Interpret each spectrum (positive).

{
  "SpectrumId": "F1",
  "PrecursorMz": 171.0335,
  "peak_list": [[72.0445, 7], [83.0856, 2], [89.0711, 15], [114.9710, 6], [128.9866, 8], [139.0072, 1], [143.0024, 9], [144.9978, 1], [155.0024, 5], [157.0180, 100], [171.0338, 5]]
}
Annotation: Likely calcium adduct ion: CaC7H10NNa+. Confidence 0.72. It comes off at 8.7 min.

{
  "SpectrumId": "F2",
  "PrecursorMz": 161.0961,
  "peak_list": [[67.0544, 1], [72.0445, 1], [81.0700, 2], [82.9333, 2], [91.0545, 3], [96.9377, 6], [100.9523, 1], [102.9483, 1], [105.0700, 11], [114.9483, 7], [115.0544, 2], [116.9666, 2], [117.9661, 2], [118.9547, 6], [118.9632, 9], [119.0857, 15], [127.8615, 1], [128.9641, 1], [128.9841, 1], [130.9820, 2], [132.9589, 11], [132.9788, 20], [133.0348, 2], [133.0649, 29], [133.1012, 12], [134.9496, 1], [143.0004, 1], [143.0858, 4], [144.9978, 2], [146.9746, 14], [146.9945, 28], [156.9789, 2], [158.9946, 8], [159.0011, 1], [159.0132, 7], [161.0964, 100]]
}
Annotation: Best ion formula, uncertain: C11H13O+. It comes off at 8.7 min.

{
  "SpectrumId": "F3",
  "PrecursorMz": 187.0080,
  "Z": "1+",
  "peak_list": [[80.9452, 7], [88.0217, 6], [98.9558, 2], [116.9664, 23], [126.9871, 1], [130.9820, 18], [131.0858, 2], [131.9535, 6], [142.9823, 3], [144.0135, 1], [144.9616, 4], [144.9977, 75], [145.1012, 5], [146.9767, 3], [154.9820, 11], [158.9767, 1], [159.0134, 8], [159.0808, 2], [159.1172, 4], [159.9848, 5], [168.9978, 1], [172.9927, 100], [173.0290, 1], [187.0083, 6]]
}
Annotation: Losses from the precursor: CH4O to 154.9820, C2H2O to 144.9977. No confident formula. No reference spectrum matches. It comes off at 8.7 min.

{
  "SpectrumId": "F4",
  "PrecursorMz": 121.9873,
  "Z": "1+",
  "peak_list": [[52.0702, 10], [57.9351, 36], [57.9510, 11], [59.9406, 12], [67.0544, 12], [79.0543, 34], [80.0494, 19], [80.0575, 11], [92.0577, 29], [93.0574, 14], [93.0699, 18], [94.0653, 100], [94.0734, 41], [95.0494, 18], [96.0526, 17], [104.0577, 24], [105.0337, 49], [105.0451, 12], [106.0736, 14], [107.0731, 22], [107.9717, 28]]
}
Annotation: No confident formula. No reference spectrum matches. It comes off at 8.7 min.

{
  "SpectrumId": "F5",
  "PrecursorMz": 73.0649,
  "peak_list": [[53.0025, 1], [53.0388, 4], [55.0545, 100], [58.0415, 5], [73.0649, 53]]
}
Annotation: Ion C4H9O+, likely [M+H]+ of C4H8O; structure open. Class: Organooxygen compounds. Confidence 0.95. It comes off at 8.8 min.
Peaks: m/z 55.0545 C4H7+ (H2O lost); m/z 73.0649 precursor
Possible structures for C4H8O [M+H]+ (probability): Butanone, CCC(C)=O 47%; 2-methylpropanal, CC(C)C=O 11%; something else 42%

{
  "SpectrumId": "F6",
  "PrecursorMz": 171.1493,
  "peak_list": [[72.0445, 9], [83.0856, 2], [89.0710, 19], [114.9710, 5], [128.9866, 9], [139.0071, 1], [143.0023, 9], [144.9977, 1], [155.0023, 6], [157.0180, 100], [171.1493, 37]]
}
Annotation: Best ion formula, uncertain: C9H19N2O+. Much of the strong signal is not assigned to this ion. It comes off at 8.8 min.

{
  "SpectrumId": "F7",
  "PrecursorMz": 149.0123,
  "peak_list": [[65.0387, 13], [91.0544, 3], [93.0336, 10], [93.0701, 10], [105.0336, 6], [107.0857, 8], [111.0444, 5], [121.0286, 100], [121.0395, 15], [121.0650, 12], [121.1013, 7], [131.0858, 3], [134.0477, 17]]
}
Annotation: No confident formula. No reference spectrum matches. It comes off at 8.8 min.

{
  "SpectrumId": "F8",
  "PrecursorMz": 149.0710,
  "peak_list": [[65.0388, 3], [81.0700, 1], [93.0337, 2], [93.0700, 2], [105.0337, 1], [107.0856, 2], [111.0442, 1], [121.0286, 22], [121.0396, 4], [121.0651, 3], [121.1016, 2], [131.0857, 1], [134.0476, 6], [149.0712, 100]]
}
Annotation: Composition C8H9N2O+; not identified further. It comes off at 8.8 min.

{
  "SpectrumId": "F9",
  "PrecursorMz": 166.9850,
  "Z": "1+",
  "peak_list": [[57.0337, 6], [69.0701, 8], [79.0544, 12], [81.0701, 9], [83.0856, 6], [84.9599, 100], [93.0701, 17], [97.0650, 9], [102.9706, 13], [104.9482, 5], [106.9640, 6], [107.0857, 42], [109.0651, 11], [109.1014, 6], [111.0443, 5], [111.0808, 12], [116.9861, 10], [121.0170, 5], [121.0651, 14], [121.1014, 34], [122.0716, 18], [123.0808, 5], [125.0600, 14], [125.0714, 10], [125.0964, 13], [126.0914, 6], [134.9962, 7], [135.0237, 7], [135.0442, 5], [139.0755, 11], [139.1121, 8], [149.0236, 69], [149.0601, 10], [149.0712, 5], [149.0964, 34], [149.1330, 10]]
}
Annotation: No confident formula. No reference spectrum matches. It comes off at 8.8 min.

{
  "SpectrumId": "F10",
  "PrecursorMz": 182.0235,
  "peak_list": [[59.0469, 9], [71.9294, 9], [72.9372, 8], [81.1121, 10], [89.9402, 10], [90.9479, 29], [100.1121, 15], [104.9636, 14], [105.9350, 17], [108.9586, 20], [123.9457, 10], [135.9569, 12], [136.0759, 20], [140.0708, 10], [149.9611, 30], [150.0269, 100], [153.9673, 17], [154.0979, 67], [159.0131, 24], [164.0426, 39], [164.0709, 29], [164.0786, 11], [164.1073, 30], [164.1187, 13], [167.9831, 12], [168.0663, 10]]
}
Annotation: Likely iron adduct ion: FeC4H14O4+. Confidence 0.83. It comes off at 8.8 min.

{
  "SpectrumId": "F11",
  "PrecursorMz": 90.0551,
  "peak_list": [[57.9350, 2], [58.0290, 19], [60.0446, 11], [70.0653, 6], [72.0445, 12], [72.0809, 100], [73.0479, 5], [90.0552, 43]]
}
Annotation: Ion C3H8NO2+, likely [M+H]+ of C3H7NO2; structure open. It comes off at 8.8 min.

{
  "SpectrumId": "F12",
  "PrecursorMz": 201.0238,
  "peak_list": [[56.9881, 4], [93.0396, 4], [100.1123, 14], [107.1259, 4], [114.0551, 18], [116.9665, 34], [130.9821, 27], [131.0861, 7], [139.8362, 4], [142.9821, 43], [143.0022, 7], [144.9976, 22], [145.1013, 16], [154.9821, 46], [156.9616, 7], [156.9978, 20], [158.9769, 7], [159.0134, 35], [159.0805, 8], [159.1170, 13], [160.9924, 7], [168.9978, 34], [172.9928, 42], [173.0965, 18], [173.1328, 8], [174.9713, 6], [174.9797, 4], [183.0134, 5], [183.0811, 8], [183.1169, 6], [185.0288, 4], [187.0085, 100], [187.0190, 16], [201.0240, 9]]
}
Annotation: Losses from the precursor: C2H4 to 172.9928, CH4O to 168.9978, C2H2O to 159.0134, C2H6O to 154.9821. No confident formula. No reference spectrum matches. It comes off at 8.8 min.

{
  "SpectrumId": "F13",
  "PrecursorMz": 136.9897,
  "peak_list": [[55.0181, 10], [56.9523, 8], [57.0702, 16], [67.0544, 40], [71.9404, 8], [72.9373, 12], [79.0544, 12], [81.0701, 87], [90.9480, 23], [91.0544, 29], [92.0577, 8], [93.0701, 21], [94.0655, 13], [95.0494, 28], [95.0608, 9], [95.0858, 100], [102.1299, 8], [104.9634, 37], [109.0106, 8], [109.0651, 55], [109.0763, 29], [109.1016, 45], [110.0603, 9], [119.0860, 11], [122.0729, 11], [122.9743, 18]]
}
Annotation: Losses from the precursor: CH4O to 104.9634, C2H6O to 90.9480. Low-mass fragments fit 55.0181 C3H3O+. No confident formula. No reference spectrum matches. It comes off at 8.8 min.

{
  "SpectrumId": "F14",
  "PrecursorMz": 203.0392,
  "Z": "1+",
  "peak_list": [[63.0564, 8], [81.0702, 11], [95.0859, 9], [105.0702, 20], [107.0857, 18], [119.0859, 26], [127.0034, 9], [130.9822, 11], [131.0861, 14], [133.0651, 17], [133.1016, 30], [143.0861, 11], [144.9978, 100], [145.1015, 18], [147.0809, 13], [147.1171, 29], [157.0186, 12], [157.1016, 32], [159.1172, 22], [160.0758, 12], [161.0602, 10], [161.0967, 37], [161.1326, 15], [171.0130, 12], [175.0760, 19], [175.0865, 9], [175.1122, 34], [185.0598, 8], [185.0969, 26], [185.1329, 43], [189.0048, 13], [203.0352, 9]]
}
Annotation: Losses from the precursor: CH4O to 171.0130. Low-mass fragments fit 127.0034 C5H3O4+, 107.0857 C8H11+, 105.0702 C8H9+, 95.0859 C7H11+, 81.0702 C6H9+. No confident formula. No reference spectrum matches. It comes off at 8.8 min.

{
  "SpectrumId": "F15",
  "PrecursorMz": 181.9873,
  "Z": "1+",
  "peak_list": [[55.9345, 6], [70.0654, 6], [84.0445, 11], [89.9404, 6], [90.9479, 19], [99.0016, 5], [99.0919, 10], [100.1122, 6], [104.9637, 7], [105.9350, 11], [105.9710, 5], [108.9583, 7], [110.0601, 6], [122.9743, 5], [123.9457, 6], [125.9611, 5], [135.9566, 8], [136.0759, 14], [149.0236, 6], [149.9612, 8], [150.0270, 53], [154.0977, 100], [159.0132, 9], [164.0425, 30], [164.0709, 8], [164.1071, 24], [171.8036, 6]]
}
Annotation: Likely inorganic or metal-containing ion. This scan alone may not settle the call. Confidence 0.78. It comes off at 8.9 min.

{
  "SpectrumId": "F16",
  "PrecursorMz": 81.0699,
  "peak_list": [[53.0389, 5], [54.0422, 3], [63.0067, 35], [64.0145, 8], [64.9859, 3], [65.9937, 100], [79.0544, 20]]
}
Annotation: Composition C6H9+; not identified further. This scan alone may not settle the call. It comes off at 8.9 min.

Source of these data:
MS platform: Q Exactive HF
Study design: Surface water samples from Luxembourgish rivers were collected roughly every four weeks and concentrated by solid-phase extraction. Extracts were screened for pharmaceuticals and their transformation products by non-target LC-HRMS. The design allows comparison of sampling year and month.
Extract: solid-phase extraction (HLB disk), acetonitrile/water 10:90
Setting: river, Luxembourg monitoring
Method: LC-HRMS Q Exactive HF, positive mode
Material: river surface water
Study: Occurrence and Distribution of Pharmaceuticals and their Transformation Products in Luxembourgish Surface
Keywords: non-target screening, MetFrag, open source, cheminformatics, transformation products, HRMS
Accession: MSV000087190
